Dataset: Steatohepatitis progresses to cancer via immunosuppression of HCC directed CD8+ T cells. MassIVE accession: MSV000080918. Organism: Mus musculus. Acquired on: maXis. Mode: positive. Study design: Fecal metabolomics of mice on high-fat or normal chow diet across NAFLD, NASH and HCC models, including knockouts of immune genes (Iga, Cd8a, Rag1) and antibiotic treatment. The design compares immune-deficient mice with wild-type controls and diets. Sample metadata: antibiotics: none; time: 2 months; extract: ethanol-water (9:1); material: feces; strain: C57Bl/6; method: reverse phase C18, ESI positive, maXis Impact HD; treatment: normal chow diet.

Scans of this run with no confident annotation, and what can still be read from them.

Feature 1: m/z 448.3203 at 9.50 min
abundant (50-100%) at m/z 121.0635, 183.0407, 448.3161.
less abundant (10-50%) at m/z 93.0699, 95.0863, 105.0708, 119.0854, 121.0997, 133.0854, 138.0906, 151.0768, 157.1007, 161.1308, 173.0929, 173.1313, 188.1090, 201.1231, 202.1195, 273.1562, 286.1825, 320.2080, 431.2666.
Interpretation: Small ions: 119.0854 C9H11+, 95.0863 C7H11+, 93.0699 C7H9+.

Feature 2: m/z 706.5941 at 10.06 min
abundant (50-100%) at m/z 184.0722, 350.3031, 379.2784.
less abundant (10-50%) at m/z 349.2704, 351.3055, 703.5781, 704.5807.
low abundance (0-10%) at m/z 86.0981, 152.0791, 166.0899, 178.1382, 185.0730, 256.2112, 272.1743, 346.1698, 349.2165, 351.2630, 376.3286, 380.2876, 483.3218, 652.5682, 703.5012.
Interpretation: Ion formula probably C39H82N2O6P+. The selected precursor is its M+1 isotope peak.

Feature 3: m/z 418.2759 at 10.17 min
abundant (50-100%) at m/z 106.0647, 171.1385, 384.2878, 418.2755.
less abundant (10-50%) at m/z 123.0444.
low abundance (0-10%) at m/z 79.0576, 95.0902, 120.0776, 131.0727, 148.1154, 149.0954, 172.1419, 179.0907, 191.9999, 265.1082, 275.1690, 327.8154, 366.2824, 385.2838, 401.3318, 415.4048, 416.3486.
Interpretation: Candidate ion formulas, none certain: C25H40NO2S+ (62% of fragment height). Neutral losses: H2S to 384.2878.

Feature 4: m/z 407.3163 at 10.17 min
abundant (50-100%) at m/z 122.0964, 123.0449 [C7H7O2+], 361.2683 [C23H37O3+ (loss of C2H6O)], 407.3107 [C25H43O4+ precursor].
less abundant (10-50%) at m/z 105.0697 [C8H9+], 106.0755, 119.0845 [C9H11+], 131.0885, 135.1158 [C10H15+], 149.1354, 151.0787, 159.1168 [C12H15+], 175.1487 [C13H19+], 243.2080 [C18H27+ (loss of C7H16O4)], 251.2513, 257.2266 [C19H29+ (loss of C6H14O4)], 284.1932, 285.2074 [C16H29O4+ (loss of C9H14)], 339.2144, 362.2735, 389.3045 [C25H41O3+ (loss of H2O)], 405.3127.
Interpretation: Ion formula probably C25H43O4+. This scan alone may not settle the call.

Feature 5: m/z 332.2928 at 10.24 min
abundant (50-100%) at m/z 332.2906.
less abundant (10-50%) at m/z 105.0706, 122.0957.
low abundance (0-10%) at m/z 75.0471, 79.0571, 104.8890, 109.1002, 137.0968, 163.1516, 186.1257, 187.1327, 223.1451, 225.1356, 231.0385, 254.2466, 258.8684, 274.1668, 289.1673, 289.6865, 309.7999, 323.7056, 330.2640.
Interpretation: Ion formula probably C22H38NO+.

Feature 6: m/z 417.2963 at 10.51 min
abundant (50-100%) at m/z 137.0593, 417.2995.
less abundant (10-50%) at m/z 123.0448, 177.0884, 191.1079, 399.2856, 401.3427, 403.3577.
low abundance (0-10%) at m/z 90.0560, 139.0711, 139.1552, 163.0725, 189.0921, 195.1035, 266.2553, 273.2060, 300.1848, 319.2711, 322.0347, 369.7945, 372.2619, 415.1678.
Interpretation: Neutral losses: H2O to 399.2856. Small ions: 90.0560 C3H8NO2+.

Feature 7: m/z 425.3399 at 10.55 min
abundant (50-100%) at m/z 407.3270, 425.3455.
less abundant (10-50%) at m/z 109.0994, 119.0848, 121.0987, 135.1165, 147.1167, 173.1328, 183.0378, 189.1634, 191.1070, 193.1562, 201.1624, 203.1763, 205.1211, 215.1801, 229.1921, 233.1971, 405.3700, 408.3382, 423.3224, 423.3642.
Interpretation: Candidate ion formulas, none certain: C29H45O2+ (82% of fragment height). If C29H45O2+: fragment formulas: 407.3270 C29H43O+, 229.1921 C17H25+, 215.1801 C16H23+, 205.1211 C13H17O2+, 203.1763 C15H23+, 201.1624 C15H21+, 193.1562 C13H21O+, 191.1070 C12H15O2+, 189.1634 C14H21+, 173.1328 C13H17+, 147.1167 C11H15+, 135.1165 C10H15+, 119.0848 C9H11+, 109.0994 C8H13+. Neutral losses: H2O to 407.3270.

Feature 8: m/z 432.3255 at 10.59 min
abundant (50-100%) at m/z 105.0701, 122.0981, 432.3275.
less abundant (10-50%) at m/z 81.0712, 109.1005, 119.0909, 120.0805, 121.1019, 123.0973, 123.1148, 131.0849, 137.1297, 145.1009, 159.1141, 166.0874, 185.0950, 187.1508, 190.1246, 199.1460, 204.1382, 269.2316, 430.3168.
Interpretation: Small ions: 145.1009 C11H13+, 121.1019 C9H13+, 81.0712 C6H9+.

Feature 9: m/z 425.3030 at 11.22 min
abundant (50-100%) at m/z 165.0902 [C10H13O2+].
less abundant (10-50%) at m/z 83.0869 [C6H11+], 95.0876, 135.1169 [C10H15+], 167.0707 [C9H11O3+], 191.1034, 205.1209 [C13H17O2+], 275.1495, 409.3419, 423.3516.
low abundance (0-10%) at m/z 81.0711 [C6H9+], 109.0996 [C8H13+], 119.0856 [C9H11+], 127.1155, 149.1341, 166.0928, 179.1076 [C11H15O2+], 201.1670, 205.0957, 299.9218, 329.8477, 423.2163.
Interpretation: Ion formula probably C28H41O3+.

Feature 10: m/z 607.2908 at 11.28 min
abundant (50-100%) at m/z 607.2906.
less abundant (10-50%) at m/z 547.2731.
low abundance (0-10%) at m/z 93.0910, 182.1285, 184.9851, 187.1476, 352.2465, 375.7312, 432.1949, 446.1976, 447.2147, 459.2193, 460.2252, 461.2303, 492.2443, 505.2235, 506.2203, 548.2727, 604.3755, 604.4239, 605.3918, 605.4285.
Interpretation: Ion formula probably C33H44NaO9+. This scan alone may not settle the call.

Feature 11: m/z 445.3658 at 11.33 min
abundant (50-100%) at m/z 165.0894 [C10H13O2+].
less abundant (10-50%) at m/z 188.1053, 216.1381, 217.1341, 231.1381 [C15H19O2+], 386.2159, 389.2211, 427.3587 [C29H47O2+ (loss of H2O)], 428.3589, 445.3688 [C29H49O3+ precursor].
low abundance (0-10%) at m/z 153.0918 [C9H13O2+], 187.0989, 189.1606, 201.1036, 215.1249, 243.0971, 361.1919, 375.2058, 428.8447, 429.3650, 442.3839, 443.3306.
Interpretation: Ion formula probably C29H49O3+.

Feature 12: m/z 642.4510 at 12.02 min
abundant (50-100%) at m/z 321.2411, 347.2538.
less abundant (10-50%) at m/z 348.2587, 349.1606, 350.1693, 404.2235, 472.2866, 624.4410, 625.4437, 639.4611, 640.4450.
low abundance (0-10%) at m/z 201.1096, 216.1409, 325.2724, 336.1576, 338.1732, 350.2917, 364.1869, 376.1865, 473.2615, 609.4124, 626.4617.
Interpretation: Candidate ion formulas, none certain: C34H64N3O6S+ (87% of fragment height). Neutral losses: H2O to 624.4410.

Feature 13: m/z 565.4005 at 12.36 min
abundant (50-100%) at m/z 203.1425 [C14H19O+], 363.2682 [C26H35O+], 565.4015 [C40H53O2+ precursor].
less abundant (10-50%) at m/z 119.0881, 133.0636 [C9H9O+], 133.1023 [C10H13+], 188.1107, 199.1492 [C15H19+], 215.1360, 217.1602, 300.2900, 472.3505, 547.4006, 548.5515, 562.4274, 563.3743, 563.4466.
low abundance (0-10%) at m/z 97.0995 [C7H13+], 187.1435, 197.1299 [C15H17+], 261.1728, 283.2780.
Interpretation: [M+H]+ of C40H52O2; a weak lead is Canthaxanthin (Euglenanone), CC(C=CC=C(C)C=CC1=C(C)C(=O)CCC1(C)C)=CC=CC=C(C)C=CC=C(C)C=CC1=C(C)C(=O)CCC1(C)C or something close to it. Class: Prenol lipids.
Candidates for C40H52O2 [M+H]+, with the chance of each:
Canthaxanthin (Euglenanone), CC(C=CC=C(C)C=CC1=C(C)C(=O)CCC1(C)C)=CC=CC=C(C)C=CC=C(C)C=CC1=C(C)C(=O)CCC1(C)C: 0.35
none of these: 0.65

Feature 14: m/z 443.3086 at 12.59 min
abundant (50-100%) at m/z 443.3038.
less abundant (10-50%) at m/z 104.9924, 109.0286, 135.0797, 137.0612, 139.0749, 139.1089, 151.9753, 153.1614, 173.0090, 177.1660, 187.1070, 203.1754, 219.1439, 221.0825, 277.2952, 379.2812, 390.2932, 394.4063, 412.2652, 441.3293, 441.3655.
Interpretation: Neutral losses: CH5N to 412.2652. Small ions: 153.1614 C11H21+.

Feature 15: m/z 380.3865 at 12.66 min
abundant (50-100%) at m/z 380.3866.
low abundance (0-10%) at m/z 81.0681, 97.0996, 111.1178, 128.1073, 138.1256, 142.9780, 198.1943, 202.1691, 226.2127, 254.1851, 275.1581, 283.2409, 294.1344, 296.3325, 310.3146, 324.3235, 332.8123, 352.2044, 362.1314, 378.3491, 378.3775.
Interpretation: Neutral losses: C4H8 to 324.3235. Small ions: 111.1178 C8H15+, 97.0996 C7H13+.

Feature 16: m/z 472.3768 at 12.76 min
abundant (50-100%) at m/z 216.1371 [C14H18NO+].
less abundant (10-50%) at m/z 201.1145, 217.1408, 472.3740 [C30H50NO3+ precursor].
low abundance (0-10%) at m/z 145.0877, 155.1442, 156.0830, 157.0144, 157.0852, 172.0762 [C11H10NO+], 173.0814, 186.0883, 188.1086, 196.8187, 202.1181, 206.7555, 215.9484, 218.1143, 426.3447, 469.3304, 469.3626, 470.3755.
Interpretation: Ion formula probably C30H50NO3+.

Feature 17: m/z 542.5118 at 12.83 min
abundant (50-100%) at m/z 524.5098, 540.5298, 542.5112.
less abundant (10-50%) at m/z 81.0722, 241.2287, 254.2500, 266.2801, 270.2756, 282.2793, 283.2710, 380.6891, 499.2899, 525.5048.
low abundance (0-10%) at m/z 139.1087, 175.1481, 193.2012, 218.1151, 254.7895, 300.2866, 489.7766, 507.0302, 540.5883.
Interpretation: Composition C33H68NO4+; not identified further. This scan alone may not settle the call.

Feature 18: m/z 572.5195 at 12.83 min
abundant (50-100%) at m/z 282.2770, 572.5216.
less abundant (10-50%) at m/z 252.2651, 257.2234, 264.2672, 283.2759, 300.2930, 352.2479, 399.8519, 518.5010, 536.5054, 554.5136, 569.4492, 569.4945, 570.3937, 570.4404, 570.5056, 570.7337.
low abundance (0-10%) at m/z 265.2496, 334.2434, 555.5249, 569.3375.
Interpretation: Composition C34H70NO5+; not identified further. This scan alone may not settle the call.

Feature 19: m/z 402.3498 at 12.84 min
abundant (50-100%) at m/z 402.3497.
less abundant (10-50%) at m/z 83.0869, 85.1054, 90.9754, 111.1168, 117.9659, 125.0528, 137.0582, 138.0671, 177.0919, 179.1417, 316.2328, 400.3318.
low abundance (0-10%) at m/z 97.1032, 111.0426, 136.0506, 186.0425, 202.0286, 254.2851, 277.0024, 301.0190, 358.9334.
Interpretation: Small ions: 111.1168 C8H15+, 83.0869 C6H11+.

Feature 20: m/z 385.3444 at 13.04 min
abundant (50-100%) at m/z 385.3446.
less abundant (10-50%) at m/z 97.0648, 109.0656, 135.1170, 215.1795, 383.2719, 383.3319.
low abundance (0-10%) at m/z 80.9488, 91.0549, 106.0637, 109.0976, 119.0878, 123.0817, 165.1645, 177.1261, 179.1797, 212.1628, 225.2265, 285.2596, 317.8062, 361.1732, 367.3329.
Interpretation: Ion formula probably C27H45O+.

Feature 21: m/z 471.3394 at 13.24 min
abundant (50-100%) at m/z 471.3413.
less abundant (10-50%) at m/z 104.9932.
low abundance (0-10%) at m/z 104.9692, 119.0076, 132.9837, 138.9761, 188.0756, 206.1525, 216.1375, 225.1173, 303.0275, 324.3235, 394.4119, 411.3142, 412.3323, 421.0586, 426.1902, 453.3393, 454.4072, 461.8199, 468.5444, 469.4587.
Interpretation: Neutral losses: C2H4O2 to 411.3142.

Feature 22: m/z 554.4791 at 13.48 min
abundant (50-100%) at m/z 312.2494 [C18H34NO3+].
less abundant (10-50%) at m/z 97.1023 [C7H13+], 109.1002 [C8H13+], 121.0999 [C9H13+], 142.9388, 237.2191 [C16H29O+], 264.2677 [C18H34N+], 300.2817, 330.2697, 551.3614, 554.4829.
low abundance (0-10%) at m/z 76.0417, 230.7961, 274.1957, 307.1818, 313.3194, 326.2668 [C19H36NO3+], 331.2748, 512.2548, 529.3093, 536.5189, 551.5602.
Interpretation: Ion formula probably C33H64NO5+. This scan alone may not settle the call.
Candidates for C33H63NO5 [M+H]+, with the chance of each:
Topostin B-553, CCCCCCCCCCCCCC(CC(=O)NCC(=O)O)OC(=O)CCCCCCCCCCCC(C)C: 0.11
2-(8-hexadecanoyloxypentadecanoylamino)acetic acid, CCCCCCCCCCCCCCCC(=O)OC(CCCCCCC)CCCCCCC(=O)NCC(=O)O: 0.04
2-(9-tetradecanoyloxyheptadecanoylamino)acetic acid, CCCCCCCCCCCCCC(=O)OC(CCCCCCCC)CCCCCCCC(=O)NCC(=O)O: 0.04
2-(9-decanoyloxyhenicosanoylamino)acetic acid, CCCCCCCCCCCCC(CCCCCCCC(=O)NCC(=O)O)OC(=O)CCCCCCCCC: 0.04
2-(9-undecanoyloxyicosanoylamino)acetic acid, CCCCCCCCCCCC(CCCCCCCC(=O)NCC(=O)O)OC(=O)CCCCCCCCCC: 0.03
none of these: 0.74
